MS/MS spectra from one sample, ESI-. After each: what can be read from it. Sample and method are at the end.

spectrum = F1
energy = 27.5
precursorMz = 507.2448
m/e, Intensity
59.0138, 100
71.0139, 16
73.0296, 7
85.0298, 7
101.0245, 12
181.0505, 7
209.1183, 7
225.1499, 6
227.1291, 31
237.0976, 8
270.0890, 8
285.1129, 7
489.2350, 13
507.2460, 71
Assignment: Likely formula C23H40O12 ([M-H]-, ion C23H39O12-). Estimated probability 0.86.
Assigned peaks: 59.0138 = C2H3O2- | 71.0139 = C3H3O2- | 73.0296 = C3H5O2- | 85.0298 = C4H5O2- | 101.0245 = C4H5O3- | 181.0505 = C9H9O4- | 209.1183 = C12H17O3- | 225.1499 = C13H21O3- | 227.1291 = C12H19O4- | 237.0976 = C9H17O7- | 489.2350 = C23H37O11- (loss of H2O) | 507.2460 = C23H39O12- precursor

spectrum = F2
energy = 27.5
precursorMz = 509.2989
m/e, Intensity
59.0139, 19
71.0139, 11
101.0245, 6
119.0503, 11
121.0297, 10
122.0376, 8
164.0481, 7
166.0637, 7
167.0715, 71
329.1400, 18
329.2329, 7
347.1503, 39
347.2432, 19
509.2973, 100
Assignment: Fragments with one fitting formula: 101.0245 C4H5O3-, 71.0139 C3H3O2-, 59.0139 C2H3O2-. Tentative formulas, best first: C25H41N4O7- (94% of fragment height). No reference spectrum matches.

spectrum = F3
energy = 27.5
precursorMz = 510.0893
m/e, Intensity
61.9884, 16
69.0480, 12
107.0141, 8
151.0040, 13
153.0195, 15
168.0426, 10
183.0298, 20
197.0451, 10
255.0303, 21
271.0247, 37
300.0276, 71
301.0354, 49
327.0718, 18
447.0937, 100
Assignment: Tentative composition C21H20NO14-. Estimated probability 0.58.
Assigned peaks: 153.0195 = C7H5O4- | 168.0426 = C8H8O4-• | 183.0298 = C8H7O5- | 197.0451 = C9H9O5- | 300.0276 = C15H8O7-• | 301.0354 = C15H9O7- | 327.0718 = C14H15O9- (loss of C7H5NO5)

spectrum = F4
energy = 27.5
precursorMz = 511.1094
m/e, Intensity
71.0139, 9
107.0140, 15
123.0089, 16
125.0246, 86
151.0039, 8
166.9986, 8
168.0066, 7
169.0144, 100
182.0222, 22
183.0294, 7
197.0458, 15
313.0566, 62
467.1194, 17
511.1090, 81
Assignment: Likely formula C22H24O14 ([M-H]-, ion C22H23O14-). Likely class: Tannins. Estimated probability 1.00.
Possible structures for C22H24O14 [M-H]- (probability): COc1cc(C(=O)O)cc(OC)c1OC1OC(COC(=O)c2cc(O)c(O)c(O)c2)C(O)C(O)C1O (in silico), p=7% | COc1cc(C(=O)OC2OC(COC(=O)c3cc(O)c(O)c(O)c3)C(O)C(O)C2O)cc(OC)c1O (in silico), p=5% | none of these, p=88%
Assigned peaks: 71.0139 = C3H3O2- | 125.0246 = C6H5O3- | 169.0144 = C7H5O5- | 182.0222 = C8H6O5-• | 183.0294 = C8H7O5- | 197.0458 = C9H9O5- | 313.0566 = C13H13O9- (loss of C9H10O5) | 467.1194 = C21H23O12- (loss of CO2) | 511.1090 = C22H23O14- precursor

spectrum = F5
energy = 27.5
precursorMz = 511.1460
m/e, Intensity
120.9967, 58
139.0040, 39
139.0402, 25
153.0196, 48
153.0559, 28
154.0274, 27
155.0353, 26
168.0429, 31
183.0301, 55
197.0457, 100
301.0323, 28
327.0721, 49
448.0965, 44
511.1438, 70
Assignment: Likely formula C23H28O13 ([M-H]-, ion C23H27O13-). Estimated probability 0.84.
Possible structures for C23H28O13 [M-H]- (probability): COc1cc(C(=O)OCC2OC(Oc3cc(O)c(OC)c(OC)c3)C(O)C(O)C2O)cc(OC)c1O, p=20% | COc1cc(O)cc(OC)c1OC1OC(COC(=O)c2c(OC)cc(O)cc2OC)C(O)C(O)C1O, p=6% | COc1cc(C(=O)OCC2OC(Oc3c(OC)cc(O)cc3OC)C(O)C(O)C2O)cc(OC)c1O, p=4% | none of these, p=70%
Assigned peaks: 139.0402 = C7H7O3- | 153.0196 = C7H5O4- | 153.0559 = C8H9O3- | 154.0274 = C7H6O4-• | 155.0353 = C7H7O4- | 168.0429 = C8H8O4-• | 183.0301 = C8H7O5- | 197.0457 = C9H9O5- | 327.0721 = C14H15O9- (loss of C9H12O4) | 511.1438 = C23H27O13- precursor

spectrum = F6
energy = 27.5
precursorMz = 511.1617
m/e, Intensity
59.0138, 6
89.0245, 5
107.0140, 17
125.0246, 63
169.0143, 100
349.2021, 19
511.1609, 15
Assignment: Tentative composition C27H27O10-. Estimated probability 0.51.
Assigned peaks: 59.0138 = C2H3O2- | 89.0245 = C3H5O3- | 125.0246 = C6H5O3- | 169.0143 = C7H5O5- | 511.1609 = C27H27O10- precursor

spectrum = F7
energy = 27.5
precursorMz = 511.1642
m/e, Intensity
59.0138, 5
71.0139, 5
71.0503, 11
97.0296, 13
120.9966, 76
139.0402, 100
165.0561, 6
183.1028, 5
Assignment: Fragments with one fitting formula: 139.0402 C7H7O3-, 97.0296 C5H5O2-, 71.0503 C4H7O-, 71.0139 C3H3O2-. Formula: undetermined. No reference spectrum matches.

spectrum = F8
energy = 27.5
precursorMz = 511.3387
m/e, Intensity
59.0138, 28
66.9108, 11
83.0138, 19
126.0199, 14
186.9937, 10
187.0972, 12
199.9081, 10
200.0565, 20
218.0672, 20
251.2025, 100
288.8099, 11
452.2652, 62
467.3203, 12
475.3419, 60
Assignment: Mass differences fit C3H9N to 452.2652. Fragments with one fitting formula: 126.0199 C5H4NO3-, 83.0138 C4H3O2-, 59.0138 C2H3O2-. Formula: undetermined. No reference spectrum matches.

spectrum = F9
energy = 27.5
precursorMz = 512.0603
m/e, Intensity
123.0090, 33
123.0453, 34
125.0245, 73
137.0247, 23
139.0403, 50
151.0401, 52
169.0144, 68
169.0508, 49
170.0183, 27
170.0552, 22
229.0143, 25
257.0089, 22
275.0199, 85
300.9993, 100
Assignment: Fragments with one fitting formula: 169.0508 C8H9O4-, 139.0403 C7H7O3-, 125.0245 C6H5O3-, 123.0453 C7H7O2-. Formula: undetermined. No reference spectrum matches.

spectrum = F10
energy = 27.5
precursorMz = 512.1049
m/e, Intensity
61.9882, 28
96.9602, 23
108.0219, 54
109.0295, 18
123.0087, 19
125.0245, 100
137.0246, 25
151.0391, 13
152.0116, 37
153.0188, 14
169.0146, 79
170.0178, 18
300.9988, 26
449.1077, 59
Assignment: Tentative composition C21H22NO14-. Estimated probability 0.60.
Assigned peaks: 108.0219 = C6H4O2-• | 109.0295 = C6H5O2- | 125.0245 = C6H5O3- | 137.0246 = C7H5O3- | 152.0116 = C7H4O4-• | 153.0188 = C7H5O4- | 169.0146 = C7H5O5-

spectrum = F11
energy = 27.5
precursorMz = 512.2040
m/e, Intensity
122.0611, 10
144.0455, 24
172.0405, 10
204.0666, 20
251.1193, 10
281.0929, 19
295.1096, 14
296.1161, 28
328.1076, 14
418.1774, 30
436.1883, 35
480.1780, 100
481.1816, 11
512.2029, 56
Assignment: Mass differences fit CH4O to 480.1780. Fragments with one fitting formula: 122.0611 C7H8NO-. Formula: undetermined. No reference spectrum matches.

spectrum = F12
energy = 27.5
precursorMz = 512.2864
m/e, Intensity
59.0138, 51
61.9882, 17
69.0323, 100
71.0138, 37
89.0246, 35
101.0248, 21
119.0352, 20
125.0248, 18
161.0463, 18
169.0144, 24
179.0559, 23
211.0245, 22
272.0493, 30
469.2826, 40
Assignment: Tentative composition C26H42NO9-. Estimated probability 0.81.
Assigned peaks: 59.0138 = C2H3O2- | 71.0138 = C3H3O2- | 89.0246 = C3H5O3- | 101.0248 = C4H5O3- | 119.0352 = C4H7O4- | 125.0248 = C6H5O3- | 161.0463 = C6H9O5- | 169.0144 = C7H5O5- | 179.0559 = C6H11O6- | 211.0245 = C9H7O6- | 469.2826 = C25H41O8- (loss of HNCO)

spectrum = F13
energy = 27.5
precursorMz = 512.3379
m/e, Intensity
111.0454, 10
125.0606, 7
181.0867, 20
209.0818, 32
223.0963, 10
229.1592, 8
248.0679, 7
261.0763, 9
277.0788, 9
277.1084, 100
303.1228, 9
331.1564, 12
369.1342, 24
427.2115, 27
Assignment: Fragments with one fitting formula: 125.0606 C7H9O2-, 111.0454 C6H7O2-. Formula: undetermined. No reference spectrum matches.

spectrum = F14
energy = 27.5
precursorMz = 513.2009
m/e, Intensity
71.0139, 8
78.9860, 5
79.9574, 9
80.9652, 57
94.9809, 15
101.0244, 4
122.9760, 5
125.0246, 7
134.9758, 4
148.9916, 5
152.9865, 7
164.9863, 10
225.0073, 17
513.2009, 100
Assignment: A weak lead: SQDG 12:0, C21H38O12S, [M-H]-. Estimated probability 0.67.
Assigned peaks: 71.0139 = C3H3O2- | 78.9860 = CH3O2S- | 80.9652 = HO3S- | 94.9809 = CH3O3S- | 101.0244 = C4H5O3- | 122.9760 = C2H3O4S- | 125.0246 = C6H5O3- | 134.9758 = C3H3O4S- | 148.9916 = C4H5O4S- | 152.9865 = C3H5O5S- | 164.9863 = C4H5O5S- | 225.0073 = C6H9O7S- | 513.2009 = C21H37O12S- precursor

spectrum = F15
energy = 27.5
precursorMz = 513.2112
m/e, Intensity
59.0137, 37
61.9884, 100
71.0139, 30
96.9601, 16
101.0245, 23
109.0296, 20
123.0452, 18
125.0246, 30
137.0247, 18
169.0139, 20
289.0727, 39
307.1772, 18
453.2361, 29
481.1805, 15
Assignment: Fragments with one fitting formula: 125.0246 C6H5O3-, 123.0452 C7H7O2-, 109.0296 C6H5O2-, 101.0245 C4H5O3-, 71.0139 C3H3O2-, 59.0137 C2H3O2-. Formula: undetermined. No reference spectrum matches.

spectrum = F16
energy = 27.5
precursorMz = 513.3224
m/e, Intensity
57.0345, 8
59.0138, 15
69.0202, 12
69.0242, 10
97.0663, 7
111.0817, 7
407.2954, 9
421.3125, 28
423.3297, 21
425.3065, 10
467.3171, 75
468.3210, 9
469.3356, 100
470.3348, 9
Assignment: Tentative composition C31H45O6-.

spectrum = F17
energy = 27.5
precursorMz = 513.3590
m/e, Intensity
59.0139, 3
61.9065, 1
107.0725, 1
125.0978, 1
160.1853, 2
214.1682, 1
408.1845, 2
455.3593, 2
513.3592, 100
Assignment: Tentative composition C32H49O5-.

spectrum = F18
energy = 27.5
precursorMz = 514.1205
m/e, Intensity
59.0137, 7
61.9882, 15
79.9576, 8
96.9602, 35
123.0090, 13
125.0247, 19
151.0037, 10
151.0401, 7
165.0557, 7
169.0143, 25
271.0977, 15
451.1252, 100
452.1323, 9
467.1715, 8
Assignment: Fragments with one fitting formula: 125.0247 C6H5O3-, 59.0137 C2H3O2-. Tentative formulas, best first: C25H25ClN3O5S- (96% of fragment height). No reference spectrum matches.

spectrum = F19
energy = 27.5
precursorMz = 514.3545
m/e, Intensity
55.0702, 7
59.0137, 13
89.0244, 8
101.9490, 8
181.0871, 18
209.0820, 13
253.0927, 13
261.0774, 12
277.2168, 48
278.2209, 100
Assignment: Fragments with one fitting formula: 89.0244 C3H5O3-, 59.0137 C2H3O2-. Formula: undetermined. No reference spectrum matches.

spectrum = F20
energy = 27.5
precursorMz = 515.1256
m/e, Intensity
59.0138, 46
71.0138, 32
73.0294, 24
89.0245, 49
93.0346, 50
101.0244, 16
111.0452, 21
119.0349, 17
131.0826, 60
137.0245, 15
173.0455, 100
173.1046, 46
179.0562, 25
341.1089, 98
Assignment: Likely formula C18H28O17 ([M-H]-, ion C18H27O17-). Estimated probability 0.90.
Assigned peaks: 59.0138 = C2H3O2- | 71.0138 = C3H3O2- | 73.0294 = C3H5O2- | 89.0245 = C3H5O3- | 93.0346 = C6H5O- | 101.0244 = C4H5O3- | 111.0452 = C6H7O2- | 119.0349 = C4H7O4- | 137.0245 = C7H5O3- | 173.0455 = C7H9O5- | 179.0562 = C6H11O6- | 341.1089 = C12H21O11- (loss of C6H6O6)

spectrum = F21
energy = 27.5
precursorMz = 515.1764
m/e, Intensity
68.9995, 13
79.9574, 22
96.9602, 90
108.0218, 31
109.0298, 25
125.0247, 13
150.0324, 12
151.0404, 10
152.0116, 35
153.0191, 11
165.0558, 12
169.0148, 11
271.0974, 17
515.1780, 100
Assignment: Fragments with one fitting formula: 125.0247 C6H5O3-, 109.0298 C6H5O2-. Formula: undetermined. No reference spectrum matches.

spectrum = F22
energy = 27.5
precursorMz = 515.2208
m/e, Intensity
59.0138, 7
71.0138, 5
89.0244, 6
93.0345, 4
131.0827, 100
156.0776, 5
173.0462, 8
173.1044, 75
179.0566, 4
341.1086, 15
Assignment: Tentative formulas, best first: C18H35N4O13- (90% of fragment height). Assuming C18H35N4O13-: main product ions: 341.1086 C12H21O11-, 179.0566 C6H11O6-, 173.1044 C6H13N4O2-, 156.0776 C6H10N3O2-, 131.0827 C5H11N2O2-, 93.0345 C6H5O-, 89.0244 C3H5O3-, 71.0138 C3H3O2-, 59.0138 C2H3O2-. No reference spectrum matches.

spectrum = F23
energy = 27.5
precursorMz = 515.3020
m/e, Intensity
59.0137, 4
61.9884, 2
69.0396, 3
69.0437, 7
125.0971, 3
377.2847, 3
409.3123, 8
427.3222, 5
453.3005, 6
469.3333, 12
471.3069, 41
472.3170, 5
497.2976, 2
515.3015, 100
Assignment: Likely formula C30H44O7 ([M-H]-, ion C30H43O7-).

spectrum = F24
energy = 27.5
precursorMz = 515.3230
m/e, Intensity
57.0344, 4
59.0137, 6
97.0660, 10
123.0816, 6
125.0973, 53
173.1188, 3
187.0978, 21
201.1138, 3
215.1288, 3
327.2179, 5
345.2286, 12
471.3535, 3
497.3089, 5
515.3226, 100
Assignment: Tentative composition C27H47O9-. Estimated probability 0.88.
Possible structures for C27H48O9 [M-H]- (probability): CCC(C)(O)CCC(C)C1CC(O)C2(O)C1(C)CCC1C3(C)CCC(O)C(O)C3(O)C(O)C(O)C12O, p=14% | none of these, p=86%
Assigned peaks: 57.0344 = C3H5O- | 59.0137 = C2H3O2- | 97.0660 = C6H9O- | 123.0816 = C8H11O- | 125.0973 = C8H13O- | 173.1188 = C9H17O3- | 187.0978 = C9H15O4- | 201.1138 = C10H17O4- | 215.1288 = C11H19O4- | 327.2179 = C18H31O5- (loss of C9H16O4) | 345.2286 = C18H33O6- (loss of C9H14O3) | 515.3226 = C27H47O9- precursor

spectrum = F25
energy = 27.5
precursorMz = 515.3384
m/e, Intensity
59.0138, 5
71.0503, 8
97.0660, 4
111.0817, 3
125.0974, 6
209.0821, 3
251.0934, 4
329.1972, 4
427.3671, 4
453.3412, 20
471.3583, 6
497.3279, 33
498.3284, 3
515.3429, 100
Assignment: Mass differences fit H2O to 497.3279. Fragments with one fitting formula: 125.0974 C8H13O-, 111.0817 C7H11O-, 97.0660 C6H9O-, 71.0503 C4H7O-, 59.0138 C2H3O2-. Formula: undetermined. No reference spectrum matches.

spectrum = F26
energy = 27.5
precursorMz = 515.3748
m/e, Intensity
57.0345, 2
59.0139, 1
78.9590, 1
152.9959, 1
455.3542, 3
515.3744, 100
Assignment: Tentative composition C32H51O5-. Estimated probability 0.79.
Assigned peaks: 57.0345 = C3H5O- | 59.0139 = C2H3O2- | 455.3542 = C30H47O3- (loss of C2H4O2) | 515.3744 = C32H51O5- precursor

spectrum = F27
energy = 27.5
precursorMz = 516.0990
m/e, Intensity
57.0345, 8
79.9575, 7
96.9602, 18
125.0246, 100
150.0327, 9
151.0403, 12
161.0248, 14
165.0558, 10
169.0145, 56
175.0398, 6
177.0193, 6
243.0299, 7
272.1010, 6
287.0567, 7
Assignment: Fragments with one fitting formula: 125.0246 C6H5O3-, 57.0345 C3H5O-. Formula: undetermined. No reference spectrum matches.

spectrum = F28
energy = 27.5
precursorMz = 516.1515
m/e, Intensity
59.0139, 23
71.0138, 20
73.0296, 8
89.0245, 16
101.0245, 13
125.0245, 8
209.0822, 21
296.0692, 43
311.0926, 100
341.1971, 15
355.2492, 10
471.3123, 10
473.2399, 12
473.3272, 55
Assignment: Fragments with one fitting formula: 125.0245 C6H5O3-, 101.0245 C4H5O3-, 89.0245 C3H5O3-, 73.0296 C3H5O2-, 71.0138 C3H3O2-, 59.0139 C2H3O2-. Commonly read as 89.0245 (lactate), though other structures fit. Formula: undetermined. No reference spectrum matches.

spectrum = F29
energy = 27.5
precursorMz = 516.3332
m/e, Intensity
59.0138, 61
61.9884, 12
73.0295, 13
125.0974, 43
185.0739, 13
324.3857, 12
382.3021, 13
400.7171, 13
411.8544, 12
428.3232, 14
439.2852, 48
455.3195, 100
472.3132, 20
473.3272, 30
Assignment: Tentative composition C30H46NO6-.

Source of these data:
Species named by the depositors: Callistemon rigidus
Mass spectrometer: Q Exactive
Data set: Reference metabolome of Callistemon rigidus, several tissues, redundant spectra removed
